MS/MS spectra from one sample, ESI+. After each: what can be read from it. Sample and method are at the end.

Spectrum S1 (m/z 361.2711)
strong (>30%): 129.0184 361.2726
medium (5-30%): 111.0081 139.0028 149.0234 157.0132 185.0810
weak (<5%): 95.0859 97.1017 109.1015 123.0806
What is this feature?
The ion is C21H38NaO3+. Another ion of the same compound would help confirm this. Some main peaks are unassigned, so the spectrum may be mixed. Retention time: 10.7 min.

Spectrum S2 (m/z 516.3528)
strong (>30%): 87.0446 [C4H7O2+] 103.0394 [C4H7O3+] 131.0704 [C6H11O3+] 241.1433 [C13H21O4+]
medium (5-30%): 85.1018 [C6H13+] 89.0603 121.0650 [C8H9O+] 133.0860 135.0806 [C9H11O+] 147.0654 [C6H11O4+] 149.0962 [C10H13O+] 165.0911 [C10H13O2+] 175.0966 [C8H15O4+] 179.1066 [C11H15O2+] 221.1173 [C13H17O3+] 247.2054 [C17H27O+] 291.2316 [C19H31O2+] 373.1859 [C18H29O8+]
Annotation?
[M+NH4]+ of C27H46O8; a weak lead is CCCCCCCCCc1ccc(OCCOCCOCCOCCOCCOCC(=O)O)cc1 or something close to it. Retention time: 10.6 min.
Possible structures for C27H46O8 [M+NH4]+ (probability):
  CCCCCCCCCc1ccc(OCCOCCOCCOCCOCCOCC(=O)O)cc1 42%
  CCC(C)CCC(CC)c1ccc(OCCOCCOCCOCCOCCOCC(=O)O)cc1 8%
  other 50%

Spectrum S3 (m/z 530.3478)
strong (>30%): 95.0860 [C7H11+] 109.1015 [C8H13+] 123.0810 133.1013 [C10H13+] 341.2320 [C19H33O5+] 383.2435 [C21H35O6+]
medium (5-30%): 81.0704 [C6H9+] 83.0861 [C6H11+] 97.0652 [C6H9O+] 107.0856 [C8H11+] 111.0808 [C7H11O+] 121.1012 [C9H13+] 123.1171 [C9H15+] 149.0963 [C10H13O+] 153.0912 [C9H13O2+] 171.1022 [C9H15O3+] 173.1176 [C9H17O3+] 189.1122 [C9H17O4+]
Best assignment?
Tentative composition C31H48NO6+. Retention time: 10.9 min.

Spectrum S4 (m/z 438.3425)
strong (>30%): 89.0603 [C4H9O2+] 97.1017 [C7H13+] 113.1328 [C8H17+] 117.0550 [C5H9O3+] 117.0913 [C6H13O2+] 133.0861 [C6H13O3+]
medium (5-30%): 83.0862 [C6H11+] 85.1017 [C6H13+] 87.0447 [C4H7O2+] 101.0966 [C6H13O+] 103.0395 [C4H7O3+] 111.1173 [C8H15+] 171.1746 [C11H23O+] 227.2008 [C14H27O2+] 229.2168 [C14H29O2+] 239.1492 [C10H23O6+] 251.1489 [C11H23O6+] 253.1275
What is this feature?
Ion C22H48NO7+, likely [M+NH4]+ of C22H44O7; structure open. Retention time: 10.7 min.

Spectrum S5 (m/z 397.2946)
strong (>30%): 89.0603 121.0651 [C8H9O+] 165.0911 [C10H13O2+] 271.1540 [C14H23O5+]
medium (5-30%): 85.1017 [C6H13+] 93.0705 [C7H9+] 95.0861 [C7H11+] 107.0860 [C8H11+] 109.1015 [C8H13+] 121.1013 [C9H13+] 123.0807 123.1170 [C9H15+] 133.0861 147.0804 [C10H11O+] 209.1173 [C12H17O3+] 247.2061 [C17H27O+] 291.2327 [C19H31O2+] 379.3146
Annotation?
[M+H]+ of C23H40O5; a weak lead is nonoxynol 4, CCCCCCCCCc1ccc(OCCOCCOCCOCCO)cc1 or something close to it. Retention time: 10.7 min.
Possible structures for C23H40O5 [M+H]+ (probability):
  CCCCCCC(C)(C)c1ccc(OCCOCCOCCOCCO)cc1 25%
  nonoxynol 4, CCCCCCCCCc1ccc(OCCOCCOCCOCCO)cc1 19%
  other 56%

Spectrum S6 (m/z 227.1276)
strong (>30%): 90.9772 121.0650 [C8H9O+]
medium (5-30%): 89.0603 [C4H9O2+] 91.0547 [C7H7+] 93.0704 [C7H9+] 95.0496 [C6H7O+] 100.1124 158.9642 165.0911 [C10H13O2+ (loss of C2H6O2)]
weak (<5%): 81.0705 83.0861 95.0858 [C7H11+] 103.0547 [C8H7+] 107.0860 109.1017 121.1015 133.0857 186.1860
Best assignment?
The ion is C12H19O4+. Retention time: 10.7 min.

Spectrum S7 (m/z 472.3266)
strong (>30%): 87.0446 [C4H7O2+] 103.0394 [C4H7O3+] 121.0650 [C8H9O+] 135.0805 [C9H11O+] 197.1173 [C11H17O3+] 329.1594 [C16H25O7+]
medium (5-30%): 85.1018 [C6H13+] 89.0602 109.0651 [C7H9O+] 131.0704 [C6H11O3+] 149.0961 [C10H13O+] 165.0910 [C10H13O2+] 177.0911 [C11H13O2+] 179.1066 [C11H15O2+] 209.1173 [C12H17O3+] 247.2053 265.1432 283.1538 [C15H23O5+]
Identity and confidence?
[M+NH4]+ of C25H42O7; a weak lead is CCCCCCCCCc1ccc(OCCOCCOCCOCCOCC(=O)O)cc1 or something close to it. Retention time: 10.6 min.
Possible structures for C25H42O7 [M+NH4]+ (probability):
  CCCCCCCCCc1ccc(OCCOCCOCCOCCOCC(=O)O)cc1 21%
  CCC(C)CCC(CC)c1ccc(OCCOCCOCCOCCOCC(=O)O)cc1 9%
  CCCCCCC(C)(C)c1ccc(OCCOCCOCCOCCOCC(=O)O)cc1 (in silico) 5%
  other 65%

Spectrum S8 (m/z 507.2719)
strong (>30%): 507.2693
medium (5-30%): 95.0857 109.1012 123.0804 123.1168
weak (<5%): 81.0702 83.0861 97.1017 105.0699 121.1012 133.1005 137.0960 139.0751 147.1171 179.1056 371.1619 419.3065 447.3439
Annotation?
Small ions: 147.1171 C11H15+, 123.1168 C9H15+, 121.1012 C9H13+, 109.1012 C8H13+, 105.0699 C8H9+, 97.1017 C7H13+, 95.0857 C7H11+, 83.0861 C6H11+, 81.0702 C6H9+. Retention time: 10.8 min.

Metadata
Mass spectrometer: Q Exactive
Run type: blank
Dataset: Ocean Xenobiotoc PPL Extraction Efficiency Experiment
Tags: DOM, Xenobiotics, PPL Solid Phase Extraction, Extraction Efficiency, Non-Targeted Screening
MassIVE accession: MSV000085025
